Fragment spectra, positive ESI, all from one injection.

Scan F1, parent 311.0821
311.0824 ... 100 = C12H15N4O4S+ (precursor)
156.0779 ... 44 = C6H10N3O2+ (piece *Nc1cc(OC)nc(OC)n1)
156.0129 ... 21
108.0439 ... 15 = C6H6NO+
92.0496 ... 11 = C6H6N+ (piece *c1ccc(N)cc1)
309.1696 ... 9
154.0618 ... 6 = C6H8N3O2+ (piece *Nc1cc(OC)nc(OC)n1)
245.1039 ... 5 = C12H13N4O2+
218.0258 ... 4
155.0685 ... 4
309.2291 ... 3
295.1463 ... 3
246.1059 ... 2
291.2146 ... 2
157.0789 ... 2
247.0722 ... 2
127.0521 ... 1
135.0821 ... 1
Call: [M+H]+ of C12H14N4O4S, probably Sulfadimethoxine, COc1cc(NS(=O)(=O)c2ccc(N)cc2)nc(OC)n1. Class: Benzene and substituted derivatives. (p = 0.76). RT 3.2 min.
Ranked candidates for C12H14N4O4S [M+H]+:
- Sulfadimethoxine, COc1cc(NS(=O)(=O)c2ccc(N)cc2)nc(OC)n1, p=0.76
- sulphamoprine, COc1cc(OC)nc(NS(=O)(=O)c2ccc(N)cc2)n1, p=0.09
- Sulfadoxine, COc1ncnc(NS(=O)(=O)c2ccc(N)cc2)c1OC, p=0.05
- none of these, p=0.10

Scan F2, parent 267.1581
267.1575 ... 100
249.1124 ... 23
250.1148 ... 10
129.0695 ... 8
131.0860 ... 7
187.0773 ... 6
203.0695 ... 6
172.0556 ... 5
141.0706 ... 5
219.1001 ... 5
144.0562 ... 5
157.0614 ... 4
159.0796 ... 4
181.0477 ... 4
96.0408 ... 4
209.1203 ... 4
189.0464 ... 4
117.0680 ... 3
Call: Small ions: 131.0860 C10H11+. RT 2.9 min.

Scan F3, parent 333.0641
333.0652 ... 100 = C12H14N4NaO4S+ (precursor)
149.0593 ... 37 = C9H9O2+
105.0347 ... 10 = C7H5O+
251.0917 ... 4 = C12H12N4NaO+
189.1135 ... 4 = C10H13N4+
95.0816 ... 3
210.1289 ... 3
131.0549 ... 3
97.1002 ... 3
127.0565 ... 3
82.0328 ... 3
298.0965 ... 2
161.0855 ... 2
132.0837 ... 2
318.2163 ... 2
91.0553 ... 2 = C7H7+
108.0422 ... 2 = C4H7NNaO+
120.0784 ... 2 = C6H11NNa+
Call: [M+Na]+ of C12H14N4O4S; best candidate, uncertain: Sulfadimethoxine, COc1cc(NS(=O)(=O)c2ccc(N)cc2)nc(OC)n1. Class: Benzene and substituted derivatives. Another ion of the same compound would help confirm this. (p = 0.57). RT 3.2 min.

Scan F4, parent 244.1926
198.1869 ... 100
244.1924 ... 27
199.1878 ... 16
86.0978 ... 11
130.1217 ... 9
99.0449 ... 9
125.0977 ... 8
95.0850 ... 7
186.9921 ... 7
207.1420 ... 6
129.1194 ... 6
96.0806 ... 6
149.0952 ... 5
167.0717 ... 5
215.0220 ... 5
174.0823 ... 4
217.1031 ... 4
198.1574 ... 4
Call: Tentative composition C13H26NO3+. RT 3.0 min.

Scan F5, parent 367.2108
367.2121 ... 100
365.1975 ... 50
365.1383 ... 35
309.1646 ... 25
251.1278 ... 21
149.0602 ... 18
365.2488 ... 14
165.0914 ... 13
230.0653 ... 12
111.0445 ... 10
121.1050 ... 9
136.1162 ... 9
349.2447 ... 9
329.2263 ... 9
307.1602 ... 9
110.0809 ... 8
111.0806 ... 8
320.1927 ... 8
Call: Tentative composition C18H32NaO6+. This scan alone may not settle the call. RT 3.1 min.

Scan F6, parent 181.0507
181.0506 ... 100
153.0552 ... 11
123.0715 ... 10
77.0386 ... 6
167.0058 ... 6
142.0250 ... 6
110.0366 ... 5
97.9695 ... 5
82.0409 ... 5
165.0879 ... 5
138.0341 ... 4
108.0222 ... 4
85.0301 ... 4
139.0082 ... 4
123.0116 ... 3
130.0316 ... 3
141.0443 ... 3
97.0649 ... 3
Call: Tentative composition C9H9O4+. RT 2.9 min.

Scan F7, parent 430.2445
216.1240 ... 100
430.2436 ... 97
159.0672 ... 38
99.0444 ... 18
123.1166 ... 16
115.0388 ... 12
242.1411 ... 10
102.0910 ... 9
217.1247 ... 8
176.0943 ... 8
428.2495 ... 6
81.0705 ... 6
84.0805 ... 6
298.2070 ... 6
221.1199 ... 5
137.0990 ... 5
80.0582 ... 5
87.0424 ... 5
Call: Small ions: 123.1166 C9H15+, 115.0388 C5H7O3+, 99.0444 C5H7O2+, 84.0805 C5H10N+, 81.0705 C6H9+. RT 2.9 min.

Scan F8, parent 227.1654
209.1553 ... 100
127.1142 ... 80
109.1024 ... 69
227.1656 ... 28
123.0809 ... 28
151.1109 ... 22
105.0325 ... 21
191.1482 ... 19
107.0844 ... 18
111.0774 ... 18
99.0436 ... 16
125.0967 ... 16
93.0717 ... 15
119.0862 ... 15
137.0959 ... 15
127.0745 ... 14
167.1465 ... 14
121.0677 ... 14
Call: Ion C13H23O3+, likely [M+H]+ of C13H22O3; structure open. RT 3.0 min.

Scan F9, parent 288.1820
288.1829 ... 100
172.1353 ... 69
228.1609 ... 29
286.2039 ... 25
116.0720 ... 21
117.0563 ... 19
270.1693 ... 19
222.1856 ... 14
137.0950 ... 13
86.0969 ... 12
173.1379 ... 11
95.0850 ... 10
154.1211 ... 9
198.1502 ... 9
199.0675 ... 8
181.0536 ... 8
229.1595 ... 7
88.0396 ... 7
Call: Composition C14H26NO5+; not identified further. This scan alone may not settle the call. RT 2.9 min.

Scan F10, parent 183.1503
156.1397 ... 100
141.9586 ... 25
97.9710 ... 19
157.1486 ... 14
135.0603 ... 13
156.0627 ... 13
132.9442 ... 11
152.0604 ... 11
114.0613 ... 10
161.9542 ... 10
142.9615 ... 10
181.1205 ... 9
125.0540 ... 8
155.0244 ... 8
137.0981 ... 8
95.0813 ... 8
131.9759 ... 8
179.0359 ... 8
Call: Tentative composition C10H19N2O+. This scan alone may not settle the call. RT 3.2 min.

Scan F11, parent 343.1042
181.0502 ... 100 = C9H9O4+
163.0761 ... 36 = C10H11O2+
325.0982 ... 14
105.0325 ... 14
137.0625 ... 14
341.1922 ... 12
341.1548 ... 11
97.0279 ... 10 = C5H5O2+
181.0832 ... 9
95.0481 ... 9
326.0974 ... 8
121.0664 ... 8
125.0636 ... 8
81.0695 ... 7 = C6H9+
289.1412 ... 7
109.0656 ... 6 = C7H9O+
286.2047 ... 6
215.1230 ... 6
Call: Ion C15H19O9+, likely [M+H]+ of C15H18O9; structure open. (p = 0.78). RT 2.9 min.

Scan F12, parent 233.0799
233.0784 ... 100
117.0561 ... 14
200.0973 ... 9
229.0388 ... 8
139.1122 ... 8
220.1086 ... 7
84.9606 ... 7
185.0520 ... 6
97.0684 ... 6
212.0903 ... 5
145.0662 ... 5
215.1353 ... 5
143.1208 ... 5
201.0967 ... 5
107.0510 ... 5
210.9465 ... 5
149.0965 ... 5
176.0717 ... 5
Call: Tentative composition C11H14NaO4+. This scan alone may not settle the call. RT 3.1 min.

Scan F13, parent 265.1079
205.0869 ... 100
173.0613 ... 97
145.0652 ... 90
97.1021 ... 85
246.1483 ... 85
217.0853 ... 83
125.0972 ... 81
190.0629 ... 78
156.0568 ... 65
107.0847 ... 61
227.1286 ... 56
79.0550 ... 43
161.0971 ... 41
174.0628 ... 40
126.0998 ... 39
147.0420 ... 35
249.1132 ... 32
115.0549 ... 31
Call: Tentative composition C14H17O5+. RT 2.9 min.

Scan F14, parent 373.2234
211.1711 ... 100
193.1595 ... 62 = C13H21O+
109.1018 ... 55 = C8H13+
135.1169 ... 52 = C10H15+
175.1498 ... 46
95.0852 ... 30 = C7H11+
137.0982 ... 29
133.1007 ... 27 = C10H13+
119.0857 ... 21 = C9H11+
151.1483 ... 17 = C11H19+
371.2647 ... 14
123.0795 ... 13
212.1761 ... 12
176.1539 ... 12
93.0700 ... 12 = C7H9+
107.0850 ... 11 = C8H11+
85.0291 ... 9 = C4H5O2+
83.0487 ... 9 = C5H7O+
Call: Composition C19H33O7+; not identified further. Class: Fatty Acyls. (p = 1.00). RT 3.0 min.

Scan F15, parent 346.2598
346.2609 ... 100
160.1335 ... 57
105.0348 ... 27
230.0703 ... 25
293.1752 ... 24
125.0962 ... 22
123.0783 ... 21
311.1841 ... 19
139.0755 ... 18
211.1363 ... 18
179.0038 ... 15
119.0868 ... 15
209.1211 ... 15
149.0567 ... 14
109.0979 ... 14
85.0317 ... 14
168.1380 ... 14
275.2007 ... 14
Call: Tentative composition C18H36NO5+. This scan alone may not settle the call. RT 3.1 min.

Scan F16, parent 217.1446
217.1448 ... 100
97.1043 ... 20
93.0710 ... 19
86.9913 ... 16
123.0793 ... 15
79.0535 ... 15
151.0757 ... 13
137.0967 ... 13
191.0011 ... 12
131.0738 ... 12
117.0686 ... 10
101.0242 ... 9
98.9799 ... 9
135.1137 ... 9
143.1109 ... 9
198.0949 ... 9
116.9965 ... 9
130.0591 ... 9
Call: Composition C11H21O4+; not identified further. This scan alone may not settle the call. RT 2.8 min.

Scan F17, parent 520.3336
89.0597 ... 100 = C4H9O2+ (piece *CCOCCO)
133.0870 ... 95 = C6H13O3+ (piece *CCOCCOCCO)
177.1138 ... 75
503.3077 ... 49 = C22H47O12+
283.1765 ... 23 = C12H27O7+ (piece *OCCOCCOCCOCCOCCOCCO)
281.1375 ... 18
283.1502 ... 17
221.1414 ... 17 = C13H19NO2+•
337.1100 ... 16
293.1384 ... 15
149.0608 ... 13 = C9H9O2+
338.1089 ... 13
225.1491 ... 11 = C13H21O3+
504.3021 ... 11 = C21H46NO12+
87.0453 ... 11
445.1831 ... 10
213.1080 ... 10
182.0999 ... 10
Call: [M+NH4]+ of C22H46O12, probably undecaethylene glycol, OCCOCCOCCOCCOCCOCCOCCOCCOCCOCCOCCO. Class: Organooxygen compounds. (p = 0.83). RT 2.8 min.
Ranked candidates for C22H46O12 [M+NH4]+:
- undecaethylene glycol, OCCOCCOCCOCCOCCOCCOCCOCCOCCOCCOCCO, p=0.83
- CCOC(O)COCCOCCOCCOCCOCCOCCOCCOCCOCCO, p=0.04
- none of these, p=0.13

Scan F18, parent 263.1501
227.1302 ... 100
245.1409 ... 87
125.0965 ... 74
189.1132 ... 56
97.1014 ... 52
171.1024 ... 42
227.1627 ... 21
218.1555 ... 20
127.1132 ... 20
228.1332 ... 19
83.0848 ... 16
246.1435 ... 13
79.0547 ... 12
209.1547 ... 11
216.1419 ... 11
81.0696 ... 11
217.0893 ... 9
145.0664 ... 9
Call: Composition C12H23O6+; not identified further. Another ion of the same compound would help confirm this. RT 2.9 min.

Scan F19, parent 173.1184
109.1013 ... 100 = C8H13+
173.1182 ... 51 = C9H17O3+ (precursor)
155.1079 ... 34 = C9H15O2+
137.0967 ... 20 = C9H13O+
83.0865 ... 16 = C6H11+
149.9403 ... 15
79.0185 ... 12 = C5H3O+
128.0516 ... 12
143.0520 ... 11
139.0683 ... 11
120.0347 ... 10
150.0030 ... 10
99.0453 ... 10 = C5H7O2+
119.0854 ... 10 = C9H11+
140.0599 ... 10
84.9598 ... 9
142.0672 ... 9
154.0897 ... 9
Call: Ion C9H17O3+, likely [M+H]+ of C9H16O3; structure open. (p = 0.90). RT 3.1 min.
Ranked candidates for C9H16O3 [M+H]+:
- Hexacyclonate, O=C(O)CC1(CO)CCCCC1, p=0.21
- 3-hydroxy-6-methyl-4-propan-2-yloxan-2-one, CC1CC(C(C)C)C(O)C(=O)O1, p=0.07
- CC(O)C1OC2(C)CCCC1O2, p=0.04
- none of these, p=0.68

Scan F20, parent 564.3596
133.0878 ... 100
89.0598 ... 92 = C4H9O2+
547.3332 ... 62 = C24H51O13+
177.1131 ... 58 = C8H17O4+
564.3601 ... 32 = C24H54NO13+ (precursor)
283.1584 ... 22 = C18H21NO2+•
221.1390 ... 21 = C10H21O5+
279.1288 ... 15
181.0526 ... 13 = C12H7NO+•
265.1606 ... 11 = C19H21O+
279.0926 ... 10
231.0563 ... 10
86.0989 ... 9
303.0793 ... 9
548.3410 ... 8
267.1008 ... 8
283.1233 ... 8
432.1678 ... 8
Call: Composition C24H54NO13+; not identified further. Class: Organooxygen compounds. (p = 1.00). RT 2.8 min.

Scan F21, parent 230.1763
184.1708 ... 100 = C11H22NO+
230.1774 ... 27 = C12H24NO3+ (precursor)
185.1741 ... 12
169.0851 ... 12
166.1556 ... 10
183.1040 ... 5
127.0796 ... 5
84.0445 ... 5 = C4H6NO+
167.1615 ... 4
212.1010 ... 4
186.1735 ... 4
86.0964 ... 4
165.1472 ... 4
155.1013 ... 3
129.0981 ... 3
166.0568 ... 3
189.0741 ... 3
113.0610 ... 3
Call: Ion C12H24NO3+, likely [M+H]+ of C12H23NO3; structure open. Class: Carboxylic acids and derivatives. (p = 0.83). RT 2.9 min.

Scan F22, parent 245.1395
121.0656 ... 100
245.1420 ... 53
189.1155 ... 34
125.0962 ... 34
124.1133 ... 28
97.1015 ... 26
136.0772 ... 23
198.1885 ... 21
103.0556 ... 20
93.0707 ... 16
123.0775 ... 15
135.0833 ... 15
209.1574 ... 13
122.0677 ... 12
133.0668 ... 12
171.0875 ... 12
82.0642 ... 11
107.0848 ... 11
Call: Composition C12H21O5+; not identified further. This scan alone may not settle the call. RT 2.9 min.

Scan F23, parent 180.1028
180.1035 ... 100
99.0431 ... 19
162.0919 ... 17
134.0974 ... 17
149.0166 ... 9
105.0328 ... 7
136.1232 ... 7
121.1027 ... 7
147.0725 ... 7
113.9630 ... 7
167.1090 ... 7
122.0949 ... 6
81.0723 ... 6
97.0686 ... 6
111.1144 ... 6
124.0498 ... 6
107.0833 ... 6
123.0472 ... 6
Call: Composition C10H14NO2+; not identified further. RT 3.2 min.

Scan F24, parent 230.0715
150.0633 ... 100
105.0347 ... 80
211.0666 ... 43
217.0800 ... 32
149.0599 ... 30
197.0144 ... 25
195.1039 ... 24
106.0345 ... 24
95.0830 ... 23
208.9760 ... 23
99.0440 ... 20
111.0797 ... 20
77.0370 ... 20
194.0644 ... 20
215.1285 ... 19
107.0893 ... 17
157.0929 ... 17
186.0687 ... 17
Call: Not annotated. RT 3.1 min.

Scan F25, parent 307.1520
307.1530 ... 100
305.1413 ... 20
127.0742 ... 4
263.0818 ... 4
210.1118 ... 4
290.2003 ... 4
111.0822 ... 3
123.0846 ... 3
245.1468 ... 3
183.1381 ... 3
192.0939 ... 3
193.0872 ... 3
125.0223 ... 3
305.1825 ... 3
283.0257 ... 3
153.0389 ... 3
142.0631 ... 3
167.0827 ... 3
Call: Tentative composition C15H24NaO5+. This scan alone may not settle the call. RT 3.0 min.

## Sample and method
Species: Homo sapiens
Instrument: maXis
This injection: clinical group: rotavirus vaccine responder; material: stool; cesarean delivery: Yes; treatment: antibiotic use: <6 months; extract: 90% ethanol
Dataset: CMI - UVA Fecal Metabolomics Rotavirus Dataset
